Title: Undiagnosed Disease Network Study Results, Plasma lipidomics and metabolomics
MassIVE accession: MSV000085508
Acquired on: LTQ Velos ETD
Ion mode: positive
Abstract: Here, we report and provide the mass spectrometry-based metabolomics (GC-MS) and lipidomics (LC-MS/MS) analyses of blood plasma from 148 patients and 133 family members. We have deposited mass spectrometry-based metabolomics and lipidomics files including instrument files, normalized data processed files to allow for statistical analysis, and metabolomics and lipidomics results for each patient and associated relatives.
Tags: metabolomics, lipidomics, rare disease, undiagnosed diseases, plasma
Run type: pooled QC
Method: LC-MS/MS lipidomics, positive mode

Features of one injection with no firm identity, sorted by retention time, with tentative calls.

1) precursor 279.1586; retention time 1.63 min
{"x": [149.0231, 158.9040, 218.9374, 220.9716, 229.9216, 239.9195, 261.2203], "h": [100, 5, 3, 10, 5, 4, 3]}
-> Ion C16H23O4+, likely [M+H]+ of C16H22O4; structure open. Class: Benzene and substituted derivatives. Estimated probability 0.91.
Annotated peaks: 149.0231 C8H5O3+
Structure candidates for C16H22O4 [M+H]+, most likely first: 30% Dibutyl phthalate, CCCCOC(=O)c1ccccc1C(=O)OCCCC; 8% Diisobutyl phthalate, CC(C)COC(=O)c1ccccc1C(=O)OCC(C)C; 5% MEHP, CCCCC(CC)COC(=O)c1ccccc1C(=O)O; 5% Octyl hydrogen phthalate, CCCCCCCCOC(=O)c1ccccc1C(=O)O; 52% not listed

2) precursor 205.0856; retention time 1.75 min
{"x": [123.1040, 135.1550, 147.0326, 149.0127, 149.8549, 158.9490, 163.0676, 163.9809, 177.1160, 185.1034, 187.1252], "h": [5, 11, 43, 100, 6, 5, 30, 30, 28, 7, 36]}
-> Tentative composition C12H13O3+. A better scan would help confirm this. Much of the strong signal is not assigned to this ion.

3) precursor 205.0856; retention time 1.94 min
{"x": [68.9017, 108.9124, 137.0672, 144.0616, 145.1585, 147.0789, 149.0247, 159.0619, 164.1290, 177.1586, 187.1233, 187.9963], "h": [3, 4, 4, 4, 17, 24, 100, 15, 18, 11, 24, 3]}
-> Tentative composition C12H13O3+. A better scan would help confirm this.

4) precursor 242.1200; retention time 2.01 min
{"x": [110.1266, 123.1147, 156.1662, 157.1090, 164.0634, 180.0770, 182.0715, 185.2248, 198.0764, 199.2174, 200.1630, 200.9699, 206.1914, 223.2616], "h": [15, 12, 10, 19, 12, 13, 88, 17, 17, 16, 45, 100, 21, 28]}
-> Tentative composition C12H20NO2S+. A better scan would help confirm this. Much of the strong signal is not assigned to this ion.

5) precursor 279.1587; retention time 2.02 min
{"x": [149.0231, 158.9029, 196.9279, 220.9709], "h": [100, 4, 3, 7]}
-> Ion C16H23O4+, likely [M+H]+ of C16H22O4; structure open. Class: Benzene and substituted derivatives. Estimated probability 0.91.
Annotated peaks: 149.0231 C8H5O3+
Structure candidates for C16H22O4 [M+H]+, most likely first: 30% Dibutyl phthalate, CCCCOC(=O)c1ccccc1C(=O)OCCCC; 8% Diisobutyl phthalate, CC(C)COC(=O)c1ccccc1C(=O)OCC(C)C; 5% MEHP, CCCCC(CC)COC(=O)c1ccccc1C(=O)O; 5% Octyl hydrogen phthalate, CCCCCCCCOC(=O)c1ccccc1C(=O)O; 52% not listed

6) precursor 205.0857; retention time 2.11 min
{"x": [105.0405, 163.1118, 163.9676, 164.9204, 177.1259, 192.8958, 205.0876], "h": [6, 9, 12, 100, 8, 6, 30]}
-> Likely inorganic or metal-containing ion. A better scan would help confirm this. Estimated probability 0.78.

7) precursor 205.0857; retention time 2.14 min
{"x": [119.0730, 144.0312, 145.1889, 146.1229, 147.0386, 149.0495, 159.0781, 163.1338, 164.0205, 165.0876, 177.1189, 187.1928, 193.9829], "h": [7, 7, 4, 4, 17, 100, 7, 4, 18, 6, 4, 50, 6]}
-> Tentative composition C12H13O3+. A better scan would help confirm this. Much of the strong signal is not assigned to this ion.

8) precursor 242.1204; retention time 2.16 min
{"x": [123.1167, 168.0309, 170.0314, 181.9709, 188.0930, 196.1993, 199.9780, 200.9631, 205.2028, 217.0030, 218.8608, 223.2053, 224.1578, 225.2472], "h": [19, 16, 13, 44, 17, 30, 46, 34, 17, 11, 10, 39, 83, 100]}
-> Tentative composition C12H20NO2S+. A better scan would help confirm this. Much of the strong signal is not assigned to this ion.

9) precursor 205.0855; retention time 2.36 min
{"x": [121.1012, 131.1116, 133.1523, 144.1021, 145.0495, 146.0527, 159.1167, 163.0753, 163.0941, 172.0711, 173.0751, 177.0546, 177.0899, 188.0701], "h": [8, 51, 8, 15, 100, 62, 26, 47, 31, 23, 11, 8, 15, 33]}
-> Tentative composition C12H13O3+. A better scan would help confirm this.

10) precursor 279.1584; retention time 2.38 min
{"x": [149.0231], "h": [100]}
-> Ion C16H23O4+, likely [M+H]+ of C16H22O4; structure open. Class: Benzene and substituted derivatives. Estimated probability 0.82.
Annotated peaks: 149.0231 C8H5O3+
Structure candidates for C16H22O4 [M+H]+, most likely first: 29% Dibutyl phthalate, CCCCOC(=O)c1ccccc1C(=O)OCCCC; 7% Diisobutyl phthalate, CC(C)COC(=O)c1ccccc1C(=O)OCC(C)C; 6% Octyl hydrogen phthalate, CCCCCCCCOC(=O)c1ccccc1C(=O)O; 58% not listed

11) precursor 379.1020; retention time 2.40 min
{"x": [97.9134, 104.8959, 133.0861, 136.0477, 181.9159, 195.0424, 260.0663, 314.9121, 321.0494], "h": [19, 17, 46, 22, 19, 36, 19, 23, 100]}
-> Low-mass fragments fit 133.0861 C6H13O3+. Ranked ion formulas (unconfirmed): C19H15N4O5+ 0.25.

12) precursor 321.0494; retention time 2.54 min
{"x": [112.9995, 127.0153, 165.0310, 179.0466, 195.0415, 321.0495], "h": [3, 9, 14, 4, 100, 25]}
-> Ranked ion formulas (unconfirmed): C8H19O9P2+ 0.58. Top candidate: [M+H]+ of C8H18O9P2. Under C8H19O9P2+: assigned ions: 195.0415 C6H12O5P+, 165.0310 C5H10O4P+, 127.0153 C2H8O4P+.

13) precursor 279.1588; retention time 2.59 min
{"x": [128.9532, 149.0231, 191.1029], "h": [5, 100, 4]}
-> Tentative composition C16H23O4+. Estimated probability 0.54.
Annotated peaks: 149.0231 C8H5O3+
Structure candidates for C16H22O4 [M+H]+, most likely first: 27% Dibutyl phthalate, CCCCOC(=O)c1ccccc1C(=O)OCCCC; 73% not listed

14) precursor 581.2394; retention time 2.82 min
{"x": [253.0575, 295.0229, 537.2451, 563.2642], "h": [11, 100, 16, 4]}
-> Tentative composition C33H33N4O6+. Class: Tetrapyrroles and derivatives. A better scan would help confirm this. Estimated probability 0.73.
Annotated peaks: 253.0575 C11H11NO6+•

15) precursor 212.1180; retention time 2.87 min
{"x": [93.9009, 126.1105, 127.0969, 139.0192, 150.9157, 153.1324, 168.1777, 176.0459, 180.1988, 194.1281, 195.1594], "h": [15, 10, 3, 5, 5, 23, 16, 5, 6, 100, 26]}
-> Tentative composition C13H14N3+. A better scan would help confirm this.

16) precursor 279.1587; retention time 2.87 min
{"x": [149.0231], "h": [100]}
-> Ion C16H23O4+, likely [M+H]+ of C16H22O4; structure open. Class: Benzene and substituted derivatives. Estimated probability 0.70.
Annotated peaks: 149.0231 C8H5O3+
Structure candidates for C16H22O4 [M+H]+, most likely first: 18% Dibutyl phthalate, CCCCOC(=O)c1ccccc1C(=O)OCCCC; 6% Diisobutyl phthalate, CC(C)COC(=O)c1ccccc1C(=O)OCC(C)C; 5% Octyl hydrogen phthalate, CCCCCCCCOC(=O)c1ccccc1C(=O)O; 71% not listed

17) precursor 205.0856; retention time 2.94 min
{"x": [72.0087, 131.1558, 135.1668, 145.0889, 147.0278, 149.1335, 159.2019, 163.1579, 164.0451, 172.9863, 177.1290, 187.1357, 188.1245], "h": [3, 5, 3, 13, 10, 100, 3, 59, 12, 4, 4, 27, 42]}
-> Tentative composition C12H13O3+. A better scan would help confirm this. Much of the strong signal is not assigned to this ion.

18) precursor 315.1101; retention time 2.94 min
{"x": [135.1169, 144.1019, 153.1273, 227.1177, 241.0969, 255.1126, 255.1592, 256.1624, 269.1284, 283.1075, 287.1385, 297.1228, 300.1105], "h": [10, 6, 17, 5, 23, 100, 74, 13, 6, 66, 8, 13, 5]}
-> Low-mass fragments fit 153.1273 C10H17O+, 144.1019 C7H14NO2+, 135.1169 C10H15+.

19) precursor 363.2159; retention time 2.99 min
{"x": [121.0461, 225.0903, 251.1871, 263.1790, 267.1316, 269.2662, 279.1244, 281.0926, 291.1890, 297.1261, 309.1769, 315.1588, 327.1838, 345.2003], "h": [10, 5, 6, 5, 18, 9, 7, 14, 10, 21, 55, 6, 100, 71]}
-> Composition C21H31O5+; not identified further. A better scan would help confirm this. Much of the strong signal is not assigned to this ion.

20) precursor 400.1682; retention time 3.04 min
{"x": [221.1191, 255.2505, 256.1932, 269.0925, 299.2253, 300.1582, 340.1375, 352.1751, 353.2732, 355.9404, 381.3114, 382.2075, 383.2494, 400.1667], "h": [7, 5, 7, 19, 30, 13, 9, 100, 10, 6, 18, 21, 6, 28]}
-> Composition C21H26N3O3S+; not identified further. A better scan would help confirm this.

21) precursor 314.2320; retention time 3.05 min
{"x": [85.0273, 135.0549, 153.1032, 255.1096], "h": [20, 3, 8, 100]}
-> Tentative composition C17H32NO4+. A better scan would help confirm this. Much of the strong signal is not assigned to this ion.

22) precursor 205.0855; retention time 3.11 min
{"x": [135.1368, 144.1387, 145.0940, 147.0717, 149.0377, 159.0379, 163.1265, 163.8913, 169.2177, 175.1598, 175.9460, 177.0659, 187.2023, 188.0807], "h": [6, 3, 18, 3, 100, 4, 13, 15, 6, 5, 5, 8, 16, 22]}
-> Tentative composition C12H13O3+. A better scan would help confirm this.

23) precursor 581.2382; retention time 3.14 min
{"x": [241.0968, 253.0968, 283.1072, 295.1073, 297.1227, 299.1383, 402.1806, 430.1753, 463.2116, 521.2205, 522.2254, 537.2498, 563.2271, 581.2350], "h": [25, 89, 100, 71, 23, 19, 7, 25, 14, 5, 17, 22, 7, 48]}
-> Ion C33H33N4O6+, likely [M+H]+ of C33H32N4O6; structure open. Class: Tetrapyrroles and derivatives. Estimated probability 0.74.
Annotated peaks: 241.0968 C14H13N2O2+; 253.0968 C15H13N2O2+; 283.1072 C16H15N2O3+; 295.1073 C17H15N2O3+; 297.1227 C17H17N2O3+; 299.1383 C17H19N2O3+; 402.1806 C24H24N3O3+; 430.1753 C25H24N3O4+; 537.2498 C32H33N4O4+; 563.2271 C33H31N4O5+; 581.2350 C33H33N4O6+ precursor
Structure candidates for C33H32N4O6 [M+H]+, most likely first: 7% C#CC1=C(C)C(=O)NC1=Cc1[nH]c(C=C2N=C(C=C3NC(=O)C(C=C)=C3C)C(C)=C2CCC(=O)O)c(CCC(=O)O)c1C (in silico); 3% C=CC1=C(C)C(=Cc2[nH]c(C=C3NC(=O)C(C=CC(=O)O)=C3C)c(C)c2C=C)N=C1C=C1NC(=O)C(CCC(=O)O)=C1C (in silico); 90% not listed

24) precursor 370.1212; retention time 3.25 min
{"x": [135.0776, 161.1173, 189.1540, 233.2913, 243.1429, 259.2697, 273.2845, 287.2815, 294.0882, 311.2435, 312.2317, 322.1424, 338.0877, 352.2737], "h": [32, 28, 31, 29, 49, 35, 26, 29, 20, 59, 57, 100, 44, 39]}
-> Low-mass fragments fit 161.1173 C8H17O3+.

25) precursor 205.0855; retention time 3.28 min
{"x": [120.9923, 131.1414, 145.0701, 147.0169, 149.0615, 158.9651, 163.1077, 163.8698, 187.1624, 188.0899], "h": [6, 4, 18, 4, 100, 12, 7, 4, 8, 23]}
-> Composition C12H13O3+; not identified further. A better scan would help confirm this. Much of the strong signal is not assigned to this ion.

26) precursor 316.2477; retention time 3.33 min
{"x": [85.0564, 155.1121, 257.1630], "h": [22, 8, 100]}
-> Composition C17H34NO4+; not identified further. A better scan would help confirm this.

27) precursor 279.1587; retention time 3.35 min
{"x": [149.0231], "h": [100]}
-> Tentatively Dibutyl phthalate, CCCCOC(=O)c1ccccc1C(=O)OCCCC or a related isomer (C16H22O4, [M+H]+). Class: Benzene and substituted derivatives. Estimated probability 0.52.
Annotated peaks: 149.0231 C8H5O3+
Structure candidates for C16H22O4 [M+H]+, most likely first: 52% Dibutyl phthalate, CCCCOC(=O)c1ccccc1C(=O)OCCCC; 7% Diisobutyl phthalate, CC(C)COC(=O)c1ccccc1C(=O)OCC(C)C; 5% MEHP, CCCCC(CC)COC(=O)c1ccccc1C(=O)O; 36% not listed

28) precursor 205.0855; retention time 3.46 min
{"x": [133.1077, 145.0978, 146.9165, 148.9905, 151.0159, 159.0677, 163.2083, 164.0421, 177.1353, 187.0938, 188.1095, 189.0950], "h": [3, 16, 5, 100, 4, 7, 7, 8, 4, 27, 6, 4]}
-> Tentative composition C12H13O3+. A better scan would help confirm this. Much of the strong signal is not assigned to this ion.

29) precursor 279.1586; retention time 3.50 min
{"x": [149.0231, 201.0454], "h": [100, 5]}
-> Ion C16H23O4+, likely [M+H]+ of C16H22O4; structure open. Class: Benzene and substituted derivatives. Estimated probability 0.81.
Annotated peaks: 149.0231 C8H5O3+
Structure candidates for C16H22O4 [M+H]+, most likely first: 30% Dibutyl phthalate, CCCCOC(=O)c1ccccc1C(=O)OCCCC; 6% Diisobutyl phthalate, CC(C)COC(=O)c1ccccc1C(=O)OCC(C)C; 5% Octyl hydrogen phthalate, CCCCCCCCOC(=O)c1ccccc1C(=O)O; 59% not listed
